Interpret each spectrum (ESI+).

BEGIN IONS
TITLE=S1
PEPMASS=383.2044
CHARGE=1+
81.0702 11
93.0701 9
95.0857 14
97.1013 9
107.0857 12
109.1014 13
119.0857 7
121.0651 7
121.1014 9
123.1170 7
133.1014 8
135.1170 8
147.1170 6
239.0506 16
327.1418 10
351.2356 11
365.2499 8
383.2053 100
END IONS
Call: Ion formula probably C18H32NaO7+. This scan alone may not settle the call. (p = 0.69). RT 634 s.
Possible structures for C18H32O7 [M+Na]+ (probability): Tributyl citrate, CCCCOC(=O)CC(O)(CC(=O)OCCCC)C(=O)OCCCC: 0.21; something else: 0.79
Annotated peaks: 81.0702 C6H9+; 93.0701 C7H9+; 95.0857 C7H11+; 97.1013 C7H13+; 107.0857 C8H11+; 109.1014 C8H13+; 119.0857 C9H11+; 121.0651 C8H9O+; 121.1014 C9H13+; 123.1170 C9H15+; 135.1170 C10H15+; 147.1170 C11H15+; 327.1418 C14H24NaO7+ loss of C4H8; 383.2053 C18H32NaO7+ precursor

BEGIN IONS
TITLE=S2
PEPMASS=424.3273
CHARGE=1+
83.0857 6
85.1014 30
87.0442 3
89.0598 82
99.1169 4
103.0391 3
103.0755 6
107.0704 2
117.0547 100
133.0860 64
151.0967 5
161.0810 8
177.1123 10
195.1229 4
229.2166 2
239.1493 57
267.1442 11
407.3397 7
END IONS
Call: [M+NH4]+ of C21H42O7; probably CCCCCCCCCCOCCOCCOCCOCCOCC(=O)OC or a near isomer. (p = 0.72). RT 637 s.
Possible structures for C21H42O7 [M+NH4]+ (probability): CCCCCCCCCCOCCOCCOCCOCCOCC(=O)OC: 0.72; something else: 0.28
Annotated peaks: 83.0857 C6H11+; 85.1014 C6H13+; 89.0598 C4H9O2+; 103.0755 C5H11O2+; 117.0547 C5H9O3+; 151.0967 C6H15O4+; 161.0810 C7H13O4+; 177.1123 C8H17O4+; 239.1493 C10H23O6+ loss of C11H23NO; 267.1442 C11H23O7+ loss of C10H23N

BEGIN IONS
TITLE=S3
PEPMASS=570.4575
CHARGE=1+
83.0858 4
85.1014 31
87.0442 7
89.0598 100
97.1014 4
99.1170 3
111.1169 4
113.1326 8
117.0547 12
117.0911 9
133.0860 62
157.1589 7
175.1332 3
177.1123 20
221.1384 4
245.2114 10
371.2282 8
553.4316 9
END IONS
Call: Ion C29H64NO9+, likely [M+NH4]+ of C29H60O9; structure open. (p = 0.97). RT 647 s.
Possible structures for C29H60O9 [M+NH4]+ (probability): CCCCCCCCCCCCCOCCOCCOCCOCCOCCOCCOCCOCCO: 0.24; CCCCCCCCCCCCOCCOCCOCCOCCOCCOCCOCCOCCOC: 0.04; CC(C)CCCCCCCCCCOCCOCCOCCOCCOCCOCCOCCOCCO: 0.03; something else: 0.69
Annotated peaks: 83.0858 C6H11+; 85.1014 C6H13+; 87.0442 C4H7O2+; 89.0598 C4H9O2+; 111.1169 C8H15+; 113.1326 C8H17+; 117.0547 C5H9O3+; 117.0911 C6H13O2+; 157.1589 C10H21O+; 177.1123 C8H17O4+; 245.2114 C14H29O3+; 371.2282 C16H35O9+ loss of C13H29N; 553.4316 C29H61O9+ loss of NH3

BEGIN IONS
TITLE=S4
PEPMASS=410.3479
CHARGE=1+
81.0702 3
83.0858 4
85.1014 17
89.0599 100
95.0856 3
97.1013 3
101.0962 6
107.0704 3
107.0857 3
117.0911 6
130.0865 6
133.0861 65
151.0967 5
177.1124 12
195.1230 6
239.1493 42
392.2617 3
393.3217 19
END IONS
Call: Tentatively 2-[2-[2-[2-(2-undecoxyethoxy)ethoxy]ethoxy]ethoxy]ethanol, CCCCCCCCCCCOCCOCCOCCOCCOCCO or a related isomer (C21H44O6, [M+NH4]+). Class: Organooxygen compounds. (p = 0.65). RT 640 s.
Possible structures for C21H44O6 [M+NH4]+ (probability): 2-[2-[2-[2-(2-undecoxyethoxy)ethoxy]ethoxy]ethoxy]ethanol, CCCCCCCCCCCOCCOCCOCCOCCOCCO: 0.65; CC(C)CCCCCCCCOCCOCCOCCOCCOCCO: 0.05; something else: 0.30
Annotated peaks: 85.1014 C6H13+; 101.0962 C6H13O+; 117.0911 C6H13O2+; 151.0967 C6H15O4+; 195.1230 C8H19O5+; 239.1493 C10H23O6+ loss of C11H25N; 393.3217 C21H45O6+ loss of NH3

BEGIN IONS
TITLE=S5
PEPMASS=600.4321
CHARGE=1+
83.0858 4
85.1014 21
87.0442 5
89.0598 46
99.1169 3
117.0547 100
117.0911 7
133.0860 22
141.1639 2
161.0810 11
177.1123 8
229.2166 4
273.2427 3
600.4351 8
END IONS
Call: Tentatively CCCCCCCCCCOCCOCCOCCOCCOCCOCCOCCOCCOCC(=O)OC or a related isomer (C29H58O11, [M+NH4]+). (p = 0.65). RT 640 s.
Possible structures for C29H58O11 [M+NH4]+ (probability): CCCCCCCCCCOCCOCCOCCOCCOCCOCCOCCOCCOCC(=O)OC: 0.65; something else: 0.35
Annotated peaks: 85.1014 C6H13+; 87.0442 C4H7O2+; 89.0598 C4H9O2+; 117.0547 C5H9O3+; 117.0911 C6H13O2+; 161.0810 C7H13O4+; 177.1123 C8H17O4+; 600.4351 C29H62NO11+ precursor

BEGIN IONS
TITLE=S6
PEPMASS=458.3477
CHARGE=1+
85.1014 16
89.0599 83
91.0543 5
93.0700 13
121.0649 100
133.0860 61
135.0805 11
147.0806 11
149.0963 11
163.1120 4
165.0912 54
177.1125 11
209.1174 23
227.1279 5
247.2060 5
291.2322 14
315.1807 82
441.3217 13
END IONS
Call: Tentatively CCCCCCCCCc1ccc(OCCOCCOCCOCCOCCO)cc1 or a related isomer (C25H44O6, [M+NH4]+). (p = 0.51). RT 647 s.
Possible structures for C25H44O6 [M+NH4]+ (probability): CCCCCCC(C)(C)c1ccc(OCCOCCOCCOCCOCCO)cc1: 0.28; CCCCCCCCCc1ccc(OCCOCCOCCOCCOCCO)cc1: 0.14; something else: 0.58
Annotated peaks: 85.1014 C6H13+; 91.0543 C7H7+; 93.0700 C7H9+; 121.0649 C8H9O+; 135.0805 C9H11O+; 147.0806 C10H11O+; 149.0963 C10H13O+; 163.1120 C11H15O+; 165.0912 C10H13O2+; 209.1174 C12H17O3+; 227.1279 C12H19O4+; 247.2060 C17H27O+; 315.1807 C16H27O6+ loss of C9H21N; 441.3217 C25H45O6+ loss of NH3

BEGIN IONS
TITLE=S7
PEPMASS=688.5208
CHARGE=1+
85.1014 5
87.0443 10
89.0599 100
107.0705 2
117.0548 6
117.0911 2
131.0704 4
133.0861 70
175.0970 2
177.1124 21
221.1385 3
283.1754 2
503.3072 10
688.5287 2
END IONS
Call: Ion C34H74NO12+, likely [M+NH4]+ of C34H70O12; structure open. (p = 0.89). RT 631 s.
Possible structures for C34H70O12 [M+NH4]+ (probability): CCCCCCCCCCCCOCCOCCOCCOCCOCCOCCOCCOCCOCCOCCOCCO: 0.36; CCCCCCCCCCC(C)OCCOCCOCCOCCOCCOCCOCCOCCOCCOCCOCCO (in silico): 0.04; something else: 0.60
Annotated peaks: 85.1014 C6H13+; 87.0443 C4H7O2+; 89.0599 C4H9O2+; 117.0548 C5H9O3+; 177.1124 C8H17O4+; 503.3072 C22H47O12+ loss of C12H27N; 688.5287 C34H74NO12+ precursor

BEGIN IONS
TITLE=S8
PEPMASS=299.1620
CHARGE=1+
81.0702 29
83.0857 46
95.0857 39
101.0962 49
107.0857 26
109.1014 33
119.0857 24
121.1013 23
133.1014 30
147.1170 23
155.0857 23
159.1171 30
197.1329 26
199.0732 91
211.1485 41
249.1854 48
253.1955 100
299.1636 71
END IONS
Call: Composition C12H28O6P+; not identified further. Class: Organic phosphoric acids and derivatives. This scan alone may not settle the call. (p = 0.97). RT 627 s.
Annotated peaks: 81.0702 C6H9+; 83.0857 C6H11+; 95.0857 C7H11+; 101.0962 C6H13O+ loss of C6H15O5P; 107.0857 C8H11+ loss of C4H17O6P; 109.1014 C8H13+ loss of C4H15O6P; 119.0857 C9H11+ loss of C3H17O6P; 121.1013 C9H13+ loss of C3H15O6P; 147.1170 C11H15+ loss of CH13O6P; 155.0857 C12H11+ loss of H17O6P; 159.1171 C12H15+ loss of H13O6P; 199.0732 C6H16O5P+ loss of C6H12O; 299.1636 C12H28O6P+ precursor

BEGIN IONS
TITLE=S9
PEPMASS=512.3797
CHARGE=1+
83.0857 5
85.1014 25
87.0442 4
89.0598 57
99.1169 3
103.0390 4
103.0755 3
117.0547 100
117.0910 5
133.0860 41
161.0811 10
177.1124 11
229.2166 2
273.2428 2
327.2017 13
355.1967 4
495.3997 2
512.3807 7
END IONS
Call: [M+NH4]+ of C25H50O9; probably CCCCCCCCCCOCCOCCOCCOCCOCCOCCOCC(=O)OC or a near isomer. (p = 0.73). RT 633 s.
Possible structures for C25H50O9 [M+NH4]+ (probability): CCCCCCCCCCOCCOCCOCCOCCOCCOCCOCC(=O)OC: 0.73; something else: 0.27
Annotated peaks: 83.0857 C6H11+; 85.1014 C6H13+; 87.0442 C4H7O2+; 89.0598 C4H9O2+; 117.0547 C5H9O3+; 117.0910 C6H13O2+; 161.0811 C7H13O4+; 177.1124 C8H17O4+; 327.2017 C14H31O8+ loss of C11H23NO; 512.3807 C25H54NO9+ precursor

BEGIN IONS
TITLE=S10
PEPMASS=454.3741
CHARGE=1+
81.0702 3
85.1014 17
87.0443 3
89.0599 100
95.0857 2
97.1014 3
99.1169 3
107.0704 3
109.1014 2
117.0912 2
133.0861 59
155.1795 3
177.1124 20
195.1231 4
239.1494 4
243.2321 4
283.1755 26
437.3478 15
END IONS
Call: Tentatively CCCCCCCCCCCOCCOCCOCCOCCOCCOCCO or a related isomer (C23H48O7, [M+NH4]+). (p = 0.66). RT 639 s.
Possible structures for C23H48O7 [M+NH4]+ (probability): CCCCCCCCCCCOCCOCCOCCOCCOCCOCCO: 0.66; something else: 0.34
Annotated peaks: 85.1014 C6H13+; 89.0599 C4H9O2+; 177.1124 C8H17O4+; 283.1755 C12H27O7+ loss of C11H25N; 437.3478 C23H49O7+ loss of NH3

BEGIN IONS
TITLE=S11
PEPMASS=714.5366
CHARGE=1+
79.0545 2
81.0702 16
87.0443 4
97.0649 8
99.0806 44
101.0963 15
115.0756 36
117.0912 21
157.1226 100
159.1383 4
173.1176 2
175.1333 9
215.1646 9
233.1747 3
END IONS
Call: Ion formula probably C36H76NO12+. (p = 0.69). RT 641 s.
Possible structures for C36H72O12 [M+NH4]+ (probability): C=CCOCC(C)OCC(C)OCC(C)OCC(C)OCC(C)OCC(C)OCC(C)OCC(C)OCC(C)OCC(C)OCC(C)O (in silico): 0.17; something else: 0.83
Annotated peaks: 81.0702 C6H9+; 87.0443 C4H7O2+; 97.0649 C6H9O+; 99.0806 C6H11O+; 101.0963 C6H13O+; 115.0756 C6H11O2+; 117.0912 C6H13O2+; 157.1226 C9H17O2+; 175.1333 C9H19O3+; 215.1646 C12H23O3+

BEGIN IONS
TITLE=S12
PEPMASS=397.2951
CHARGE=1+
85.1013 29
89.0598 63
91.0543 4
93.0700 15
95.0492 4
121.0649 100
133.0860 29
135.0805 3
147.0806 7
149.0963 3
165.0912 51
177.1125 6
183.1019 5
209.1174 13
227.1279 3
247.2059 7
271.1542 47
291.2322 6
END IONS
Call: Tentatively nonoxynol 4, CCCCCCCCCc1ccc(OCCOCCOCCOCCO)cc1 or a related isomer (C23H40O5, [M+H]+). (p = 0.51). RT 643 s.
Possible structures for C23H40O5 [M+H]+ (probability): CCCCCCC(C)(C)c1ccc(OCCOCCOCCOCCO)cc1: 0.25; nonoxynol 4, CCCCCCCCCc1ccc(OCCOCCOCCOCCO)cc1: 0.19; something else: 0.56
Annotated peaks: 85.1013 C6H13+; 91.0543 C7H7+; 93.0700 C7H9+; 95.0492 C6H7O+; 121.0649 C8H9O+; 147.0806 C10H11O+; 165.0912 C10H13O2+; 183.1019 C10H15O3+; 209.1174 C12H17O3+ loss of C11H24O2; 247.2059 C17H27O+ loss of C6H14O4; 271.1542 C14H23O5+ loss of C9H18; 291.2322 C19H31O2+ loss of C4H10O3

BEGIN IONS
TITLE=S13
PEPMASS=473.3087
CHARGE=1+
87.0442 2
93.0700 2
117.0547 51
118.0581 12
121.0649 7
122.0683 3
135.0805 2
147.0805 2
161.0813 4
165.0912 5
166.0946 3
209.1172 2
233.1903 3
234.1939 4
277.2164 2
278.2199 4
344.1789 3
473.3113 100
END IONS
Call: Ion C23H46NaO8+, likely [M+Na]+ of C23H46O8; structure open. This ion alone may not settle the call. (p = 0.78). RT 645 s.
Annotated peaks: 87.0442 C4H7O2+; 93.0700 C7H9+; 117.0547 C5H9O3+; 121.0649 C8H9O+; 161.0813 C7H13O4+; 165.0912 C10H13O2+; 209.1172 C12H17O3+; 233.1903 C16H25O+; 473.3113 C23H46NaO8+ precursor

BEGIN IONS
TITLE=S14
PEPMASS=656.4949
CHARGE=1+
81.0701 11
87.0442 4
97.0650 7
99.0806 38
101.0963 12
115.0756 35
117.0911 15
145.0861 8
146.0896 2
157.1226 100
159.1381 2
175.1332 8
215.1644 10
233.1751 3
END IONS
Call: Ion C33H70NO11+, likely [M+NH4]+ of C33H66O11; structure open. (p = 0.87). RT 628 s.
Possible structures for C33H66O11 [M+NH4]+ (probability): C=CCOCC(C)OCC(C)OCC(C)OCC(C)OCC(C)OCC(C)OCC(C)OCC(C)OCC(C)OCC(C)O (in silico): 0.15; C=CCOC(C)COC(C)COC(C)COC(C)COC(C)COC(C)COC(C)COC(C)COC(C)COC(C)CO (in silico): 0.05; something else: 0.80
Annotated peaks: 81.0701 C6H9+; 97.0650 C6H9O+; 99.0806 C6H11O+; 101.0963 C6H13O+; 115.0756 C6H11O2+; 117.0911 C6H13O2+; 145.0861 C7H13O3+; 157.1226 C9H17O2+; 175.1332 C9H19O3+; 215.1644 C12H23O3+

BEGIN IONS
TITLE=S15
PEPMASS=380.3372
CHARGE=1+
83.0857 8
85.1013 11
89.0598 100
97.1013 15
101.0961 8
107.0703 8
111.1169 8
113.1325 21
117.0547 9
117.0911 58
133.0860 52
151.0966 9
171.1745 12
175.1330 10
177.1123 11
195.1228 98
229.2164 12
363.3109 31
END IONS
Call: Tentatively 3,6,9,12-Tetraoxatetracosan-1-ol, CCCCCCCCCCCCOCCOCCOCCOCCO or a related isomer (C20H42O5, [M+NH4]+). (p = 0.60). RT 650 s.
Possible structures for C20H42O5 [M+NH4]+ (probability): 3,6,9,12-Tetraoxatetracosan-1-ol, CCCCCCCCCCCCOCCOCCOCCOCCO: 0.60; something else: 0.40
Annotated peaks: 83.0857 C6H11+; 85.1013 C6H13+; 97.1013 C7H13+; 101.0961 C6H13O+; 107.0703 C4H11O3+; 111.1169 C8H15+; 113.1325 C8H17+; 117.0547 C5H9O3+; 117.0911 C6H13O2+; 151.0966 C6H15O4+; 171.1745 C11H23O+; 175.1330 C9H19O3+; 195.1228 C8H19O5+ loss of C12H27N; 363.3109 C20H43O5+ loss of NH3

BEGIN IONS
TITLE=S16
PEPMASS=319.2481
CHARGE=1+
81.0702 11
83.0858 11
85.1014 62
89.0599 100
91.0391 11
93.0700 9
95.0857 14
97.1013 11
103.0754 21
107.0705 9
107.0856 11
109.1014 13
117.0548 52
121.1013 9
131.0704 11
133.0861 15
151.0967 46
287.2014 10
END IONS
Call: Ion formula probably C17H35O5+. (p = 0.63). RT 652 s.
Annotated peaks: 81.0702 C6H9+; 83.0858 C6H11+; 85.1014 C6H13+; 91.0391 C3H7O3+; 93.0700 C7H9+; 95.0857 C7H11+; 97.1013 C7H13+; 103.0754 C5H11O2+; 107.0705 C4H11O3+; 107.0856 C8H11+; 109.1014 C8H13+; 117.0548 C5H9O3+; 121.1013 C9H13+ loss of C8H22O5; 131.0704 C6H11O3+ loss of C11H24O2; 151.0967 C6H15O4+ loss of C11H20O

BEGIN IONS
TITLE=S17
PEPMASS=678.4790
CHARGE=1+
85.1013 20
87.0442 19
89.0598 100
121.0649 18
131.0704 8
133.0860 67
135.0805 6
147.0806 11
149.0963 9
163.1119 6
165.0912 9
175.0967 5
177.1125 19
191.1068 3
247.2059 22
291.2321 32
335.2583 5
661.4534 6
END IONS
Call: Tentatively CCCCCCCCCc1ccc(OCCOCCOCCOCCOCCOCCOCCOCCOCCOCCO)cc1 or a related isomer (C35H64O11, [M+NH4]+). Class: Phenol ethers. (p = 0.52). RT 638 s.
Possible structures for C35H64O11 [M+NH4]+ (probability): CCCCCCCCCc1ccc(OCCOCCOCCOCCOCCOCCOCCOCCOCCOCCO)cc1: 0.18; CCCCCCC(C)(C)c1ccc(OCCOCCOCCOCCOCCOCCOCCOCCOCCOCCO)cc1: 0.14; CC(C)CC(C)CC(C)c1ccc(OCCOCCOCCOCCOCCOCCOCCOCCOCCOCCO)cc1: 0.06; something else: 0.62
Annotated peaks: 85.1013 C6H13+; 87.0442 C4H7O2+; 89.0598 C4H9O2+; 121.0649 C8H9O+; 131.0704 C6H11O3+; 135.0805 C9H11O+; 147.0806 C10H11O+; 149.0963 C10H13O+; 163.1119 C11H15O+; 165.0912 C10H13O2+; 175.0967 C8H15O4+; 177.1125 C8H17O4+; 247.2059 C17H27O+; 291.2321 C19H31O2+; 335.2583 C21H35O3+; 661.4534 C35H65O11+ loss of NH3

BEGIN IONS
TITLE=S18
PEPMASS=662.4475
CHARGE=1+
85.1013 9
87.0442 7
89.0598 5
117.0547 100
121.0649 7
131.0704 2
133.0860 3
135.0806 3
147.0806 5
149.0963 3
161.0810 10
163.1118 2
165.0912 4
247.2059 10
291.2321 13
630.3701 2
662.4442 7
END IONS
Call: Tentatively CCCCCCCCCc1ccc(OCCOCCOCCOCCOCCOCCOCCOCCOCC(=O)OC)cc1 or a related isomer (C34H60O11, [M+NH4]+). (p = 0.52). RT 653 s.
Possible structures for C34H60O11 [M+NH4]+ (probability): CCCCCCCCCc1ccc(OCCOCCOCCOCCOCCOCCOCCOCCOCC(=O)OC)cc1: 0.40; CCCCCCCCCc1ccc(OCCOCCOCCOCCOCCOCCOCCOCCOCCC(=O)O)cc1: 0.05; CCC(C)(C)CC(C)(C)c1ccc(OCCOCCOCCOCCOCCOCCOCCOCCOCC(=O)OC)cc1 (in silico): 0.03; something else: 0.52
Annotated peaks: 85.1013 C6H13+; 87.0442 C4H7O2+; 89.0598 C4H9O2+; 117.0547 C5H9O3+; 121.0649 C8H9O+; 147.0806 C10H11O+; 161.0810 C7H13O4+; 165.0912 C10H13O2+; 247.2059 C17H27O+; 291.2321 C19H31O2+; 662.4442 C34H64NO11+ precursor

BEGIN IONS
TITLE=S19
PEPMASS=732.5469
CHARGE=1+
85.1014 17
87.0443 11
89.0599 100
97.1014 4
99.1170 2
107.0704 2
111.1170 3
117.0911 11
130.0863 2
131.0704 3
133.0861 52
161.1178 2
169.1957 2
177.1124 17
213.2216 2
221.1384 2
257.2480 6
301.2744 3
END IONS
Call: Tentatively CCCCCCCCCCCCOCCOCCOCCOCCOCCOCCOCCOCCOCCOCCOCCOCCO or a related isomer (C36H74O13, [M+NH4]+). Class: Organooxygen compounds. (p = 0.55). RT 648 s.
Possible structures for C36H74O13 [M+NH4]+ (probability): CCCCCCCCCCCCOCCOCCOCCOCCOCCOCCOCCOCCOCCOCCOCCOCCO: 0.55; something else: 0.45
Annotated peaks: 85.1014 C6H13+; 87.0443 C4H7O2+; 89.0599 C4H9O2+; 117.0911 C6H13O2+; 177.1124 C8H17O4+; 257.2480 C16H33O2+

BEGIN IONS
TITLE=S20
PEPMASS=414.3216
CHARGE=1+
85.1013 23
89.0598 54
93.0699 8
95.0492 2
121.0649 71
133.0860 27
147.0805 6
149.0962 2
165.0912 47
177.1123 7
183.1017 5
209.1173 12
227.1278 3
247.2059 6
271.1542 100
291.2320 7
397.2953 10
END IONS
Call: Ion C23H44NO5+, likely [M+NH4]+ of C23H40O5; structure open. (p = 1.00). RT 644 s.
Possible structures for C23H40O5 [M+NH4]+ (probability): CCCCCCC(C)(C)c1ccc(OCCOCCOCCOCCO)cc1: 0.30; something else: 0.70
Annotated peaks: 85.1013 C6H13+; 93.0699 C7H9+; 121.0649 C8H9O+; 147.0805 C10H11O+; 165.0912 C10H13O2+; 183.1017 C10H15O3+; 209.1173 C12H17O3+; 271.1542 C14H23O5+ loss of C9H21N; 397.2953 C23H41O5+ loss of NH3

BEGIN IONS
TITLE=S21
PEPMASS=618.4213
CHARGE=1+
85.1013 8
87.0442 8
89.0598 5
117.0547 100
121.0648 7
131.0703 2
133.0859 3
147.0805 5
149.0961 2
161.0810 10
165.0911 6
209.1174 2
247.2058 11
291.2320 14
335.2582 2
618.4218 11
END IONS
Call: Tentatively CCCCCCCCCc1ccc(OCCOCCOCCOCCOCCOCCOCCOCC(=O)OC)cc1 or a related isomer (C32H56O10, [M+NH4]+). Class: Phenol ethers. (p = 0.53). RT 654 s.
Possible structures for C32H56O10 [M+NH4]+ (probability): CCCCCCCCCc1ccc(OCCOCCOCCOCCOCCOCCOCCOCC(=O)OC)cc1: 0.35; CCCCCCCCCc1ccc(OCCOCCOCCOCCOCCOCCOCCOCCC(=O)O)cc1: 0.07; something else: 0.58
Annotated peaks: 85.1013 C6H13+; 87.0442 C4H7O2+; 89.0598 C4H9O2+; 117.0547 C5H9O3+; 121.0648 C8H9O+; 147.0805 C10H11O+; 161.0810 C7H13O4+; 165.0911 C10H13O2+; 247.2058 C17H27O+; 291.2320 C19H31O2+; 618.4218 C32H60NO10+ precursor

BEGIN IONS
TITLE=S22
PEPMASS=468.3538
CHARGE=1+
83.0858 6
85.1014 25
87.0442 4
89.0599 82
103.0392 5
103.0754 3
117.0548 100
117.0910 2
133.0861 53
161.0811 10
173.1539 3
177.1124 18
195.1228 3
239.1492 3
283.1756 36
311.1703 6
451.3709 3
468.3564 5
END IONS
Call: Ion C23H50NO8+, likely [M+NH4]+ of C23H46O8; structure open. (p = 0.83). RT 635 s.
Possible structures for C23H46O8 [M+NH4]+ (probability): CCCCCCCCCCOCCOCCOCCOCCOCCOCC(=O)OC: 0.16; something else: 0.84
Annotated peaks: 83.0858 C6H11+; 85.1014 C6H13+; 87.0442 C4H7O2+; 89.0599 C4H9O2+; 103.0392 C4H7O3+; 117.0548 C5H9O3+; 161.0811 C7H13O4+; 177.1124 C8H17O4+; 283.1756 C12H27O7+ loss of C11H23NO; 311.1703 C13H27O8+ loss of C10H23N; 468.3564 C23H50NO8+ precursor

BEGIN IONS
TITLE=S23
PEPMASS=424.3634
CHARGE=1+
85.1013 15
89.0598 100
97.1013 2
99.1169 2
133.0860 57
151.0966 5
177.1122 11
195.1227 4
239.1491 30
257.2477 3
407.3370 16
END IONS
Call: [M+NH4]+ of C22H46O6; probably Laureth-5, CCCCCCCCCCCCOCCOCCOCCOCCOCCO or a near isomer. (p = 0.82). RT 654 s.
Possible structures for C22H46O6 [M+NH4]+ (probability): Laureth-5, CCCCCCCCCCCCOCCOCCOCCOCCOCCO: 0.82; something else: 0.18
Annotated peaks: 85.1013 C6H13+; 151.0966 C6H15O4+; 239.1491 C10H23O6+ loss of C12H27N; 407.3370 C22H47O6+ loss of NH3

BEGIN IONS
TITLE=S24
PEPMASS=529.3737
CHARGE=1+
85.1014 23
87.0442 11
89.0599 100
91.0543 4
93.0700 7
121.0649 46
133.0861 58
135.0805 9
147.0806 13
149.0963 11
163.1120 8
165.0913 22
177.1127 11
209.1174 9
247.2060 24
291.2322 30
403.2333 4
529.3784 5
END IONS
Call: Ion C29H53O8+, likely [M+H]+ of C29H52O8; structure open. (p = 0.97). RT 642 s.
Possible structures for C29H52O8 [M+H]+ (probability): CCCCCCCCCc1ccc(OCCOCCOCCOCCOCCOCCOCCO)cc1: 0.22; CCCCCCC(C)(C)c1ccc(OCCOCCOCCOCCOCCOCCOCCO)cc1: 0.15; something else: 0.63
Annotated peaks: 85.1014 C6H13+; 87.0442 C4H7O2+; 91.0543 C7H7+; 93.0700 C7H9+; 121.0649 C8H9O+; 135.0805 C9H11O+; 147.0806 C10H11O+; 149.0963 C10H13O+; 163.1120 C11H15O+; 165.0913 C10H13O2+; 209.1174 C12H17O3+; 247.2060 C17H27O+; 291.2322 C19H31O2+; 529.3784 C29H53O8+ precursor

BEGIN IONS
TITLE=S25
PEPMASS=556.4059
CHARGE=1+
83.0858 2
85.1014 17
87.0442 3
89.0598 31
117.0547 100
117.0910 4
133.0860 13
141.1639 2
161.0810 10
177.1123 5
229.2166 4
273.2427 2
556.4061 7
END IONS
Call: Tentatively CCCCCCCCCCOCCOCCOCCOCCOCCOCCOCCOCC(=O)OC or a related isomer (C27H54O10, [M+NH4]+). Class: Carboxylic acids and derivatives. (p = 0.60). RT 640 s.
Possible structures for C27H54O10 [M+NH4]+ (probability): CCCCCCCCCCOCCOCCOCCOCCOCCOCCOCCOCC(=O)OC: 0.60; something else: 0.40
Annotated peaks: 85.1014 C6H13+; 89.0598 C4H9O2+; 117.0547 C5H9O3+; 117.0910 C6H13O2+; 161.0810 C7H13O4+; 177.1123 C8H17O4+; 556.4061 C27H58NO10+ precursor

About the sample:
Source given for the study: environmental samples
MS platform: Q Exactive
Preparation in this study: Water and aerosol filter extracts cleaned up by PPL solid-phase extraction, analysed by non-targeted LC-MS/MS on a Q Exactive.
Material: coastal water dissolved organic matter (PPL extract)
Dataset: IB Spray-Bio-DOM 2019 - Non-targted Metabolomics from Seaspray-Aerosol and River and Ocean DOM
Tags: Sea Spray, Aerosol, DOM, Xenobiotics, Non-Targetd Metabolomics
